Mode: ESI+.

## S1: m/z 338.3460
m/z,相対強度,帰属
149.1339,100,C11H17+
135.1172,98,C10H15+
338.3414,82,C22H44NO+ precursor
100.0772,79,C5H10NO+
107.0869,74,C8H11+
114.0922,65,C6H12NO+
121.1017,65,C9H13+
95.0862,63,C7H11+
97.1015,59,C7H13+
111.1195,56,
111.0817,48,C7H11O+
296.3298,48,C20H42N+
128.1088,46,
109.1031,45,
125.0974,45,C8H13O+
97.0656,39,C6H9O+
93.0705,35,C7H9+
303.3069,35,C22H39+
Assignment: A weak lead: FA 22:1 amide, C22H43NO, [M+H]+. Estimated probability 0.65. Retention time: 822 s.

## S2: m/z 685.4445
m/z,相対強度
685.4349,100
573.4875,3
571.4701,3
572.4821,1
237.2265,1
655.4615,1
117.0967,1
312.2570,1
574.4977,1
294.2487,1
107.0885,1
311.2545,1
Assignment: Ion formula probably C37H66O9P+. A better scan would help confirm this. Retention time: 940 s.

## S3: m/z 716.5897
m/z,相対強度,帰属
416.3159,100,C26H42NO3+
341.2830,43,C24H37O+
323.2741,42,C24H35+
357.2751,40,C24H37O2+
417.3213,25,
359.2940,21,C24H39O2+
342.2855,15,
163.1490,15,C12H19+
149.1323,13,C11H17+
217.1961,11,C16H25+
324.2819,11,
358.2837,10,
252.1617,10,C14H22NO3+
135.1184,9,C10H15+
275.2063,8,
191.1433,8,C13H19O+
177.1248,7,
161.1342,7,C12H17+
Assignment: Ion C44H78NO6+, likely [M+H]+ of C44H77NO6; structure open. Estimated probability 0.82. Retention time: 914 s.
Chance of each structure for C44H77NO6 [M+H]+: CCCCCCC(O)CCCCCCCCCCC(=O)OC1CCC2(C)C(CCC3C2CCC2(C)C(C(C)CCC(=O)NCC(=O)O)CCC32)C1 (in silico): 0.17 | none of these: 0.83

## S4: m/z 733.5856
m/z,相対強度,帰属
357.2792,100,C24H37O2+
359.2939,43,C24H39O2+
358.2834,31,
149.1335,15,C11H17+
195.1382,15,C12H19O2+
163.1504,11,
339.2717,11,C24H35O+
203.1806,10,C15H23+
360.3013,9,
221.1536,9,C14H21O2+
263.2013,9,C17H27O2+
341.2840,8,C24H37O+
135.1162,8,C10H15+
209.1538,7,C13H21O2+
249.1849,6,C16H25O2+
189.1670,6,
235.1696,6,C15H23O2+
215.1786,6,C16H23+
Assignment: Ion formula probably C48H77O5+. Estimated probability 0.69. Retention time: 911 s.
Chance of each structure: CCC=CCC=CCC=CCC=CCC=CCCCCCCCC(=O)OC1CCC2(C)C(CCC3C2CC(O)C2(C)C(C(C)CCC(=O)O)CCC32)C1 as [M+H]+: 0.09 | CC(CCC(=O)O)C1CCC2C3CCC4CC(OC(=O)CCC(C)C5CCC6C7CCC8CC(O)CCC8(C)C7CC(O)C56C)CCC4(C)C3CCC12C as [M+H-H2O]+: 0.08 | CC(CCC(=O)OC1CCC2(C)C(C1)CC(O)C1C2CCC2(C)C(C(C)CCC(=O)O)CCC12)C1CCC2C3C(O)CC4CCCCC4(C)C3CCC12C as [M+H-H2O]+: 0.05 | CC(CCC(=O)OC1CCC2(C)C(CCC3C2CC(O)C2(C)C(C(C)CCC(=O)O)CCC32)C1)C1CCC2C3CCC4CC(O)CCC4(C)C3CCC12C as [M+H-H2O]+: 0.05 | CC(CCC(=O)OC1CCC2(C)C(C1)CC(O)C1C2CCC2(C)C(C(C)CCC(=O)O)CCC12)C1CCC2C3CCC4CC(O)CCC4(C)C3CCC12C as [M+H-H2O]+ (in silico): 0.04 | none of these: 0.69

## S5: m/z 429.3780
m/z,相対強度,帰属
165.0926,100,C10H13O2+
191.1076,26,C12H15O2+
177.0920,22,C11H13O2+
205.1255,22,
163.1154,16,
137.0983,12,
166.0955,11,
149.0970,10,C10H13O+
429.3749,9,C29H49O2+ precursor
219.1398,9,C14H19O2+
201.1307,7,
203.1075,6,C13H15O2+
233.1539,6,C15H21O2+
179.1069,6,C11H15O2+
167.0683,5,
175.1118,5,C12H15O+
215.1368,5,
135.0798,5,C9H11O+
Assignment: Ion formula probably C29H49O2+. Estimated probability 0.58. Retention time: 947 s.
Chance of each structure: Cc1c(C)c2c(c(C)c1O)C=CC(C)(CCCC(C)CCCC(C)CCCC(C)C)O2 as [M+H]+: 0.30 | Tocopherylquinone, CC1=C(C)C(=O)C(CCC(C)(O)CCCC(C)CCCC(C)CCCC(C)C)=C(C)C1=O as [M+H-H2O]+: 0.07 | none of these: 0.63

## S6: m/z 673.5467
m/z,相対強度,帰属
357.2780,100,C24H37O2+
299.2589,79,C18H35O3+
281.2494,30,C18H33O2+
300.2623,28,
253.2532,24,C17H33O+
339.2653,18,C24H35O+
358.2814,18,
245.2281,17,C18H29+
263.2384,16,C18H31O+
141.1269,14,C9H17O+
261.1862,14,C17H25O2+
247.1709,13,C16H23O2+
193.1208,12,C12H17O2+
149.1350,11,
161.1361,11,
109.1030,10,
221.1558,10,C14H21O2+
321.2585,10,C24H33+
Assignment: Tentatively CCCCCCCCC=CCCCCCCCC(=O)OC1CCC2(C)C(C1)CC(O)C1C2CC(O)C2(C)C(C(C)CCC(=O)O)CCC12 or a related isomer (C42H72O6, [M+H]+). Estimated probability 0.58. Retention time: 916 s.

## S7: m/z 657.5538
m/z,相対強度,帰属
357.2798,100,C24H37O2+
358.2833,33,
261.1856,15,C17H25O2+
215.1809,12,C16H23+
201.1658,10,C15H21+
247.1723,9,
175.1502,8,
149.1339,8,C11H17+
243.2130,7,C18H27+
247.2428,7,C18H31+
163.1503,7,
217.1921,6,
109.1024,6,C8H13+
265.2510,6,C18H33O+
189.1651,5,C14H21+
229.1981,5,
275.1997,5,C18H27O2+
209.1519,5,C13H21O2+
Assignment: Ion C42H73O5+, likely [M+H]+ of C42H72O5; structure open. Estimated probability 0.81. Retention time: 885 s.
Chance of each structure for C42H72O5 [M+H]+: CCCCCCCCC=CCCCCCCCC(=O)OC1CCC2(C)C(CCC3C2CC(O)C2(C)C(C(C)CCC(=O)O)CCC32)C1: 0.30 | CCCCCCCCC=CCCCCCCCC(=O)OC1CCC2(C)C(C1)CC(O)C1C2CCC2(C)C(C(C)CCC(=O)O)CCC12 (in silico): 0.07 | none of these: 0.63

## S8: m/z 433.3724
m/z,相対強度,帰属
191.1080,100,C12H15O2+
151.0769,54,C9H11O2+
164.0851,26,
189.0931,16,C12H13O2+
152.0841,15,
192.1104,15,
177.0922,9,C11H13O2+
205.1226,8,C13H17O2+
135.0820,7,C9H11O+
163.1151,6,
165.0893,6,
295.3015,5,C20H39O+
203.1081,4,C13H15O2+
173.0977,4,C12H13O+
190.0971,3,
123.0821,3,
163.0760,2,
109.1015,2,
Assignment: Ion formula probably C28H49O3+. Estimated probability 0.62. Retention time: 835 s.
Chance of each structure for C28H48O3 [M+H]+: 13'-Hydroxy-gamma-tocopherol, Cc1c(O)cc2c(c1C)OC(C)(CCCC(C)CCCC(C)CCCC(C)CO)CC2: 0.10 | Cc1c(O)cc2c(c1C)OC(C)(CCCC(C)CCCC(C)CCCC(C)C)C(O)C2 (in silico): 0.03 | Cc1cc(O)c(C)c2c1OC(C)(CCCC(C)CCCC(C)CCCC(C)CO)CC2 (in silico): 0.03 | none of these: 0.84

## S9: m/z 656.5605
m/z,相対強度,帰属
656.5596,100,C42H74NO4+ precursor
282.2799,57,C18H36NO+
283.2860,9,
264.2693,6,C18H34N+
117.0915,5,C6H13O2+
638.5662,5,
165.0899,4,C10H13O2+
203.1787,4,C15H23+
179.0773,3,
94.8722,3,
279.2361,3,
639.5234,3,
621.5388,3,
494.4064,3,
161.1386,3,
282.2292,3,
79.0563,3,
240.2685,3,C16H34N+
Assignment: Ion formula probably C42H74NO4+. A better scan would help confirm this. Estimated probability 0.77. Retention time: 837 s.

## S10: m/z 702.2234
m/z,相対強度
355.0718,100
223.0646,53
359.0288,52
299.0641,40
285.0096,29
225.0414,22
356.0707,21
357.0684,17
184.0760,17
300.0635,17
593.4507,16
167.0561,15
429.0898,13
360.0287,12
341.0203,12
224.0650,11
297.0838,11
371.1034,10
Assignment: Reads as siloxane background ion. Estimated probability 0.95. Retention time: 866 s.

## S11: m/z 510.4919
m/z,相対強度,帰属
264.2696,100,C18H34N+
250.2534,26,C17H32N+
265.2730,20,
282.2793,18,C18H36NO+
236.2374,17,C16H30N+
252.2673,11,C17H34N+
256.2642,8,C16H34NO+
109.1024,6,C8H13+
121.1044,5,
283.2678,5,
93.0652,4,
228.2313,4,
92.0723,4,
Assignment: A weak lead: Cer 32:1;O2, C32H63NO3, [M+H]+. A better scan would help confirm this. Estimated probability 0.61. Retention time: 948 s.

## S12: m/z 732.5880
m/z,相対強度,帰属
414.3011,100,C26H40NO3+
339.2692,29,C24H35O+
415.3044,26,
321.2575,15,C24H33+
215.1821,13,
158.0831,10,
184.0742,9,C12H10NO+
135.1165,8,C10H15+
340.2709,8,
229.1610,8,C16H21O+
252.1612,7,C14H22NO3+
304.1925,6,C18H26NO3+
211.1481,6,C16H19+
416.3111,6,
147.1185,6,C11H15+
243.2102,5,C18H27+
203.1461,5,
201.1647,5,C15H21+
Assignment: Ion C44H78NO7+, likely [M+H]+ of C44H77NO7; structure open. Estimated probability 0.86. Retention time: 831 s.
Chance of each structure for C44H77NO7 [M+H]+: CCCCCCC(O)CCCCCCCCCCC(=O)OC1CCC2(C)C(CCC3C2CC(O)C2(C)C(C(C)CCC(=O)NCC(=O)O)CCC32)C1 (in silico): 0.16 | none of these: 0.84

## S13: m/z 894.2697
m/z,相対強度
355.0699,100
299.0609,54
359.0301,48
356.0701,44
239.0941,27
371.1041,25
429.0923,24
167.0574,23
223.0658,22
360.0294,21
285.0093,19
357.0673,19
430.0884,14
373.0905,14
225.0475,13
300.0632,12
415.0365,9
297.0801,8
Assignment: Reads as siloxane background ion. Estimated probability 0.95. Retention time: 974 s.

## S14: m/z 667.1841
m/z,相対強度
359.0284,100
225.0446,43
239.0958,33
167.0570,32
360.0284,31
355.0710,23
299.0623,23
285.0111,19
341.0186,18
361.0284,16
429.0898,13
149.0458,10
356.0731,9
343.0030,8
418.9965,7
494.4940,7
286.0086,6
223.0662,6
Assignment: Reads as siloxane background ion. Estimated probability 0.95. Retention time: 867 s.

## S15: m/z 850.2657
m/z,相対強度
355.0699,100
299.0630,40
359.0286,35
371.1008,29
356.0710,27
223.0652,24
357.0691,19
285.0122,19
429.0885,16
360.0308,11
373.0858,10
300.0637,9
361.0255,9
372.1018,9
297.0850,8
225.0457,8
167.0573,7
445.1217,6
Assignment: Reads as siloxane background ion. Estimated probability 0.95. Retention time: 974 s.

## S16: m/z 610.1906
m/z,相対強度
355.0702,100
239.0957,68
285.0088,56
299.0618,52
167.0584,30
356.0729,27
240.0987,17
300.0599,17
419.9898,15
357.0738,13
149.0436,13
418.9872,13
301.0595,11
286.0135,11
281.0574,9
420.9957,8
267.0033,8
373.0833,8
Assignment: Reads as siloxane background ion. A better scan would help confirm this. Estimated probability 0.87. Retention time: 870 s.

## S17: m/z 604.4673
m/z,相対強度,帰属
334.2419,100,C17H36NO3S+
253.2158,32,C16H29O2+
586.4550,32,C33H64NO5S+
348.2575,20,C18H38NO3S+
335.2450,20,
352.2537,18,C17H38NO4S+
252.2716,17,
124.0046,15,
254.2234,12,
366.2677,11,C18H40NO4S+
349.2561,10,C18H37O6+
256.2283,9,C15H30NO2+
109.1054,8,
211.2099,8,
173.1341,8,
601.4829,8,
349.2106,7,
324.1990,7,
Assignment: Ion C33H66NO6S+, likely [M+H]+ of C33H65NO6S; structure open. Estimated probability 0.81. Retention time: 917 s.

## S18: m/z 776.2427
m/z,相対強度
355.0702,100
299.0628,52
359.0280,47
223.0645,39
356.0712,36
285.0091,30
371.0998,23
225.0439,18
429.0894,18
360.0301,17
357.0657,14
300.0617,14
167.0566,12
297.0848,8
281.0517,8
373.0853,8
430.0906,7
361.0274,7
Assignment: Reads as siloxane background ion. Estimated probability 0.95. Retention time: 926 s.

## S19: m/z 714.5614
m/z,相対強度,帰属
262.2537,100,C18H32N+
263.2563,18,
516.4759,15,C34H62NO2+
280.2642,12,C18H34NO+
250.2545,10,C17H32N+
534.4872,9,C34H64NO3+
272.2587,5,C16H34NO2+
517.4807,4,
504.4758,4,
535.4922,4,
233.2284,4,
518.4915,4,
245.2279,4,
281.2678,3,
696.5401,2,
264.2608,2,
251.2572,2,
121.1037,2,
Assignment: Ion C40H76NO9+, likely [M+H]+ of C40H75NO9; structure open. Estimated probability 0.99. Retention time: 847 s.

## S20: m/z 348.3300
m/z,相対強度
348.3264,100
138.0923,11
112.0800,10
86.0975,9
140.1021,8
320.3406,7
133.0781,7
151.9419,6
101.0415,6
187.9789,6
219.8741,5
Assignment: Ion formula probably C23H42NO+. A better scan would help confirm this. Retention time: 809 s.

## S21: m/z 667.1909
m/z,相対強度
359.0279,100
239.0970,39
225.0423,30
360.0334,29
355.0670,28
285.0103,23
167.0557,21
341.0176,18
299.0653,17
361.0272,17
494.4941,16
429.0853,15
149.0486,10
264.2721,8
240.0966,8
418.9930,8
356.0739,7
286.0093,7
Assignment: Reads as siloxane background ion. Estimated probability 0.95. Retention time: 866 s.

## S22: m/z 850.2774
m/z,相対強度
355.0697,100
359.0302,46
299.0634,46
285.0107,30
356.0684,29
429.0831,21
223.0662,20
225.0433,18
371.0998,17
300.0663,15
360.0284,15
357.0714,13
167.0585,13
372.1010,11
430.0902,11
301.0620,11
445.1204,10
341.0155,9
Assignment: Reads as siloxane background ion. Estimated probability 0.95. Retention time: 976 s.

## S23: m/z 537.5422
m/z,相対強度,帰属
282.2800,100,C18H36NO+
283.2831,22,
281.2961,15,C18H37N2+
299.3068,14,C18H39N2O+
300.3098,3,
284.2863,2,
310.3132,1,
Assignment: Tentatively N-[2-(hexadecanoylamino)ethyl]hexadecanamide, CCCCCCCCCCCCCCCC(=O)NCCNC(=O)CCCCCCCCCCCCCCC or a related isomer (C34H68N2O2, [M+H]+). Estimated probability 0.51. Retention time: 915 s.
Chance of each structure for C34H68N2O2 [M+H]+: N-[2-(hexadecanoylamino)ethyl]hexadecanamide, CCCCCCCCCCCCCCCC(=O)NCCNC(=O)CCCCCCCCCCCCCCC: 0.50 | none of these: 0.50

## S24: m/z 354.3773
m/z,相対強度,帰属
284.2940,100,C18H38NO+
285.3005,46,
102.0913,18,C5H12NO+
111.1184,9,C8H15+
186.1864,8,C11H24NO+
88.0793,7,
Assignment: Ion C23H48NO+, likely [M+H]+ of C23H47NO; structure open. Estimated probability 0.98. Retention time: 871 s.
Chance of each structure for C23H47NO [M+H]+: amylamine-C18:0, CCCCCCCCCCCCCCCCCC(=O)NCCCCC: 0.30 | N-(3-methylbutyl)octadecanamide, CCCCCCCCCCCCCCCCCC(=O)NCCC(C)C: 0.14 | CCCCCNC(=O)CCCCCCCCCCCCCCC(C)C (in silico): 0.05 | CCCCCCCCCCCCCCCCCC(=O)NCC(C)CC (in silico): 0.04 | none of these: 0.47

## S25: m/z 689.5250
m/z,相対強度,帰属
689.5238,100,C37H74N2O7P+ precursor
195.0034,10,
219.1747,7,C15H23O+
320.2921,7,C21H38NO+
199.0987,7,
576.4958,6,
95.0881,6,
121.0662,6,C8H9O+
121.0948,6,
153.1325,6,
552.5247,6,
245.1509,5,
Assignment: Ion formula probably C37H74N2O7P+. A better scan would help confirm this. Estimated probability 0.70. Retention time: 836 s.

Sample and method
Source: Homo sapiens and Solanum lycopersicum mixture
Mass spectrometer: maXis
Study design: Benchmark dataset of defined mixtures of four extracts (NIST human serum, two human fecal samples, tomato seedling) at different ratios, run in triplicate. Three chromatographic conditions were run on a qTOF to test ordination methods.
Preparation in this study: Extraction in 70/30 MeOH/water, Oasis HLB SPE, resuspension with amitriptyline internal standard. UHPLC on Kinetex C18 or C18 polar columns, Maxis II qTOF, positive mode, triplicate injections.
Run details: extract: 70/30 methanol/water, SPE Oasis HLB; material: mixture of human serum (NIST SRM 1950), human fecal extracts and tomato seedling extract; serum percent: 0
Data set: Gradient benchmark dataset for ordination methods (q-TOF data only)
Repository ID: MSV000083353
